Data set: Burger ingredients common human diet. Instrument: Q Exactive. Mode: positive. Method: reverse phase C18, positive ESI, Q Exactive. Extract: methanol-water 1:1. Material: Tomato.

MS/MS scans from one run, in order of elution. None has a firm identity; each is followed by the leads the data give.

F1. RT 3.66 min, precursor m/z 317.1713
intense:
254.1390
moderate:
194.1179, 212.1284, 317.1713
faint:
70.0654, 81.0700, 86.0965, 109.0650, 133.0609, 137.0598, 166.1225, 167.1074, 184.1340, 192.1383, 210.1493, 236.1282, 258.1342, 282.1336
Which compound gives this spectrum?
Likely formula C14H24N2O6 ([M+H]+, ion C14H25N2O6+).
Peaks:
- 109.0650: C7H9O+
- 133.0609: C4H9N2O3+
- 137.0598: C8H9O2+
- 194.1179: C11H16NO2+
- 210.1493: C12H20NO2+
- 212.1284: C11H18NO3+
- 236.1282: C13H18NO3+
- 254.1390: C13H20NO4+
- 317.1713: C14H25N2O6+ (precursor)

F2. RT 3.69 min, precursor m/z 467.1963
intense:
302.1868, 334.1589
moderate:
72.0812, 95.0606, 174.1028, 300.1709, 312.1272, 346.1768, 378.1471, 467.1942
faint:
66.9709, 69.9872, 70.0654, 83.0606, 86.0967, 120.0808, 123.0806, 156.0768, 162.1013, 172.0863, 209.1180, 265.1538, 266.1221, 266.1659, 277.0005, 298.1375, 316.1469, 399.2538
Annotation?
Fragments with one fitting formula: 174.1028 C10H12N3+, 156.0768 C6H10N3O2+, 123.0806 C8H11O+, 120.0808 C8H10N+, 95.0606 C5H7N2+, 86.0967 C5H12N+, 83.0606 C4H7N2+, 72.0812 C4H10N+, 70.0654 C4H8N+. Formula candidates: C21H31N4O6S+ (score 0.18, explains 90%). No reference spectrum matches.

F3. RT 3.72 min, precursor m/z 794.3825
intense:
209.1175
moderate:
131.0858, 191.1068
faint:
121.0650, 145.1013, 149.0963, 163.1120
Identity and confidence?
Likely formula C18H28O9 ([2M+NH4]+, ion C36H60NO18+). This ion alone may not settle the call.
Peaks:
- 121.0650: C8H9O+
- 131.0858: C10H11+
- 149.0963: C10H13O+
- 191.1068: C12H15O2+
- 209.1175: C12H17O3+

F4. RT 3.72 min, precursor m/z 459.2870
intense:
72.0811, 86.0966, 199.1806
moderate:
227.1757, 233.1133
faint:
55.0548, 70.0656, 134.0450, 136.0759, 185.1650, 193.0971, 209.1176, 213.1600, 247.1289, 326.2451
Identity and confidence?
Fragments with one fitting formula: 86.0966 C5H12N+, 72.0811 C4H10N+, 70.0656 C4H8N+. Often a marker: 86.0966 (leucine or isoleucine immonium); isomers are possible. Formula candidates: C26H39N2O5+ (score 0.19, explains 95%). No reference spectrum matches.

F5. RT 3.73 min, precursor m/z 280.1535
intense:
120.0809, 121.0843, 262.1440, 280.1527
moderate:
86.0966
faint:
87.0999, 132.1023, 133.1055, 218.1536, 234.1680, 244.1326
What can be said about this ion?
Precursor loses H2O to 262.1440. Fragments with one fitting formula: 120.0809 C8H10N+, 86.0966 C5H12N+. Often a marker: 120.0809 (phenylalanine immonium), 86.0966 (leucine or isoleucine immonium); isomers are possible. No formula scored well. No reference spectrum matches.

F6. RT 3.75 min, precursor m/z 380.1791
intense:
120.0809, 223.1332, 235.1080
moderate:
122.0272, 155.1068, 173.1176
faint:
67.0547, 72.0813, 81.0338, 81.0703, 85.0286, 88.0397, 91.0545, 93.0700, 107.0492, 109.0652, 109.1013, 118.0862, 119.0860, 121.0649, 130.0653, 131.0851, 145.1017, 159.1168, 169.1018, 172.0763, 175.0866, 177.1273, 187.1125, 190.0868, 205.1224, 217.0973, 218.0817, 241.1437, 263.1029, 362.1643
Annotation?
Fragments with one fitting formula: 173.1176 C9H17O3+, 159.1168 C12H15+, 155.1068 C9H15O2+, 130.0653 C9H8N+, 120.0809 C8H10N+, 109.1013 C8H13+, 109.0652 C7H9O+, 72.0813 C4H10N+. Often a marker: 120.0809 (phenylalanine immonium); isomers are possible. No formula scored well. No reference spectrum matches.

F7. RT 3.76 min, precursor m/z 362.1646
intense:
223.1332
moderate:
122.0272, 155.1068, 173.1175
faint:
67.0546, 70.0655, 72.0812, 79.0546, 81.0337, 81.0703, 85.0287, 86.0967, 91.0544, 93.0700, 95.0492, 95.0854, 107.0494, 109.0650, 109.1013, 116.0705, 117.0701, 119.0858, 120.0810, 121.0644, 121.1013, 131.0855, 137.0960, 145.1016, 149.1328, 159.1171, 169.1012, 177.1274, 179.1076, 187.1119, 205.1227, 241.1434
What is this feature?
Ion formula probably C16H28NO6S+.
Peaks:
- 67.0546: C5H7+
- 70.0655: C4H8N+
- 81.0337: C5H5O+
- 81.0703: C6H9+
- 93.0700: C7H9+
- 95.0492: C6H7O+
- 107.0494: C7H7O+
- 109.0650: C7H9O+
- 109.1013: C8H13+
- 116.0705: C5H10NO2+
- 120.0810: C8H10N+
- 121.0644: C8H9O+
- 121.1013: C9H13+
- 122.0272: C3H8NO2S+
- 145.1016: C11H13+
- 155.1068: C9H15O2+
- 159.1171: C12H15+
- 169.1012: C13H13+
- 173.1175: C9H17O3+
- 177.1274: C12H17O+
- 187.1119: C13H15O+
- 205.1227: C13H17O2+
- 223.1332: C13H19O3+

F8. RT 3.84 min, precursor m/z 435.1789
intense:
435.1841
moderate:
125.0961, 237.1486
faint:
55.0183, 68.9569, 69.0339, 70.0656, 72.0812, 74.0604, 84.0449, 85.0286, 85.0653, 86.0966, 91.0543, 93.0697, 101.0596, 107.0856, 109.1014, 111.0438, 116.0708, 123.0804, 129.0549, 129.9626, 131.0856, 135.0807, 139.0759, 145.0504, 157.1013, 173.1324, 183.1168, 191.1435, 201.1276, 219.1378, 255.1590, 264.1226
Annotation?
Fragments with one fitting formula: 173.1324 C13H17+, 157.1013 C12H13+, 139.0759 C8H11O2+, 135.0807 C9H11O+, 131.0856 C10H11+, 129.0549 C6H9O3+, 125.0961 C8H13O+, 123.0804 C8H11O+, 116.0708 C5H10NO2+, 109.1014 C8H13+, 107.0856 C8H11+, 101.0596 C5H9O2+, 93.0697 C7H9+, 91.0543 C7H7+, 86.0966 C5H12N+, 85.0653 C5H9O+, 85.0286 C4H5O2+, 84.0449 C4H6NO+, 74.0604 C3H8NO+, 72.0812 C4H10N+, 70.0656 C4H8N+, 69.0339 C4H5O+, 55.0183 C3H3O+. Often a marker: 91.0543 (benzyl or tropylium), 70.0656 (proline immonium); isomers are possible. No formula scored well. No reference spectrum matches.

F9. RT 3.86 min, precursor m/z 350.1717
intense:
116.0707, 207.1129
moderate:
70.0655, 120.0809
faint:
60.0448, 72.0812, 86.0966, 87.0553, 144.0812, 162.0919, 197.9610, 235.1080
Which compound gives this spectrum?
[M+H]+ of C17H23N3O5; probably Ser-Phe-Pro, NC(CO)C(=O)NC(Cc1ccccc1)C(=O)N1CCCC1C(=O)O or a near isomer. Likely class: Carboxylic acids and derivatives.
Peaks:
- 70.0655: C4H8N+
- 86.0966: C5H12N+
- 87.0553: C3H7N2O+
- 116.0707: C5H10NO2+
- 120.0809: C8H10N+
- 162.0919: C10H12NO+
- 207.1129: C11H15N2O2+
- 235.1080: C12H15N2O3+
Candidates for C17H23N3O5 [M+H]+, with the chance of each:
- Ser-Phe-Pro, NC(CO)C(=O)NC(Cc1ccccc1)C(=O)N1CCCC1C(=O)O, p=74%
- not listed, p=26%

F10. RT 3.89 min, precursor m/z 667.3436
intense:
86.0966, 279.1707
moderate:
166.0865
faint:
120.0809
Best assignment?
Fragments with one fitting formula: 120.0809 C8H10N+, 86.0966 C5H12N+. Often a marker: 86.0966 (leucine or isoleucine immonium); isomers are possible. Formula candidates: C33H51N2O12+ (score 0.18, explains 96%). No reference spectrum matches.

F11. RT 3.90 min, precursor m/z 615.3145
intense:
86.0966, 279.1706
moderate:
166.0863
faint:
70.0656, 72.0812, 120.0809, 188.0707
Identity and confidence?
Ion formula probably C30H43N6O8+. This ion alone may not settle the call.
Peaks:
- 70.0656: C4H8N+
- 86.0966: C5H12N+
- 120.0809: C8H10N+
- 166.0863: C9H12NO2+
- 279.1706: C15H23N2O3+

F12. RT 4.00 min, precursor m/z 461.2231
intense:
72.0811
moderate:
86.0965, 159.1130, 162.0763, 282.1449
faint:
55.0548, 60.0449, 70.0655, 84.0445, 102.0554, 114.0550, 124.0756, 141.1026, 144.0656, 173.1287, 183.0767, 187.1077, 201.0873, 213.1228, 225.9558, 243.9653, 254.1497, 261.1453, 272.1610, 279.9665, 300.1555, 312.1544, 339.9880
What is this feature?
Fragments with one fitting formula: 162.0763 C6H12NO4+, 159.1130 C7H15N2O2+, 144.0656 C6H10NO3+, 86.0965 C5H12N+, 72.0811 C4H10N+, 70.0655 C4H8N+, 60.0449 C2H6NO+. Often a marker: 86.0965 (leucine or isoleucine immonium); isomers are possible. No formula scored well. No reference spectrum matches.

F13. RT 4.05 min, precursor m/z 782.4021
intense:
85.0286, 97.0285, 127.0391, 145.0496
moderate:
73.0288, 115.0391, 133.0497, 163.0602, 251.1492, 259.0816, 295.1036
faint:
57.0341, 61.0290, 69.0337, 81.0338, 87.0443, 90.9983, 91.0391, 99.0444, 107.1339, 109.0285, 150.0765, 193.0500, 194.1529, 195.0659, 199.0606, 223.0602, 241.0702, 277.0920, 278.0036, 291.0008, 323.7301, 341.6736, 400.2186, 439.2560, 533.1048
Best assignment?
Likely formula C16H30O10 ([2M+NH4]+, ion C32H64NO20+). Likely class: Fatty Acyls. This ion alone may not settle the call.
Peaks:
- 57.0341: C3H5O+
- 61.0290: C2H5O2+
- 69.0337: C4H5O+
- 73.0288: C3H5O2+
- 85.0286: C4H5O2+
- 91.0391: C3H7O3+
- 97.0285: C5H5O2+
- 99.0444: C5H7O2+
- 109.0285: C6H5O2+
- 115.0391: C5H7O3+
- 127.0391: C6H7O3+
- 133.0497: C5H9O4+
- 145.0496: C6H9O4+
- 150.0765: C5H12NO4+
- 163.0602: C6H11O5+
- 193.0500: C10H9O4+
- 223.0602: C11H11O5+
- 241.0702: C11H13O6+
- 251.1492: C11H23O6+
- 259.0816: C11H15O7+
- 277.0920: C11H17O8+
- 295.1036: C11H19O9+
- 400.2186: C16H34NO10+

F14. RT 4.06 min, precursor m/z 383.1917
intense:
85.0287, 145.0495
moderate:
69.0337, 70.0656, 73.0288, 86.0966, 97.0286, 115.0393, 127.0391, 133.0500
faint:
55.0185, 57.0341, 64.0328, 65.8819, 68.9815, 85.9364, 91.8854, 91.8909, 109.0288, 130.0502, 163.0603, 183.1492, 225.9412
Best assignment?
Fragments with one fitting formula: 163.0603 C6H11O5+, 133.0500 C5H9O4+, 130.0502 C5H8NO3+, 127.0391 C6H7O3+, 115.0393 C5H7O3+, 109.0288 C6H5O2+, 97.0286 C5H5O2+, 86.0966 C5H12N+, 85.0287 C4H5O2+, 73.0288 C3H5O2+, 70.0656 C4H8N+, 69.0337 C4H5O+, 57.0341 C3H5O+, 55.0185 C3H3O+. Often a marker: 86.0966 (leucine or isoleucine immonium), 70.0656 (proline immonium); isomers are possible. No formula scored well. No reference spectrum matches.

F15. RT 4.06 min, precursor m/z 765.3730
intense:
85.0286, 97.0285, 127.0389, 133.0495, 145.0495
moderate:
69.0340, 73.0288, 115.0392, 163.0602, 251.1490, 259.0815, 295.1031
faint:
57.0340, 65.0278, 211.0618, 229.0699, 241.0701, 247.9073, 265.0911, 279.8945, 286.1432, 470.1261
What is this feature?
Fragments with one fitting formula: 127.0389 C6H7O3+, 115.0392 C5H7O3+, 97.0285 C5H5O2+, 85.0286 C4H5O2+, 73.0288 C3H5O2+, 69.0340 C4H5O+, 57.0340 C3H5O+. No formula scored well. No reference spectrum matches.
